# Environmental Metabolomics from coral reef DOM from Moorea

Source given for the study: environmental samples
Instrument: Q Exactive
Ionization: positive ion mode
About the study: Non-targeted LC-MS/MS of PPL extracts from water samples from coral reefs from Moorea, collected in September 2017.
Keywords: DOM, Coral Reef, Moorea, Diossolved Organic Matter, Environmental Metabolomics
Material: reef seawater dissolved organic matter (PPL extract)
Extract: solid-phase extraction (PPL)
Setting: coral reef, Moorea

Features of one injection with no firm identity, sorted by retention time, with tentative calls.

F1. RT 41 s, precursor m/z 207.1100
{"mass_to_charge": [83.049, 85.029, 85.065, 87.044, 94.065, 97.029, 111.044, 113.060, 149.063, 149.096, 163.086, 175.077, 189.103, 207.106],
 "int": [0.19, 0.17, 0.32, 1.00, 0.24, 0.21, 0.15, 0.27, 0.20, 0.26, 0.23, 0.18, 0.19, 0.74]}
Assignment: Small ions: 163.086 C9H11N2O+, 113.060 C6H9O2+, 111.044 C6H7O2+, 97.029 C5H5O2+, 94.065 C6H8N+, 87.044 C4H7O2+, 85.065 C5H9O+, 85.029 C4H5O2+, 83.049 C5H7O+. Formula: undetermined. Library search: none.

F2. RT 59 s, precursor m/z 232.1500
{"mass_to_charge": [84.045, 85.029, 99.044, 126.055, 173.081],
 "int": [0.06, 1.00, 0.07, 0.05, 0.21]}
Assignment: Formula: undetermined. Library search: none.

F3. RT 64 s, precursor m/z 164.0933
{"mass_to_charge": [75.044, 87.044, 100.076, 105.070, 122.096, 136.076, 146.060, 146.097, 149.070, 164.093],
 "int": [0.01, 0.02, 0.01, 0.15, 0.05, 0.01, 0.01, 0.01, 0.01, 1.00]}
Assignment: Small ions: 122.096 C8H12N+, 105.070 C8H9+, 100.076 C5H10NO+, 87.044 C4H7O2+. Formula: undetermined. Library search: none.
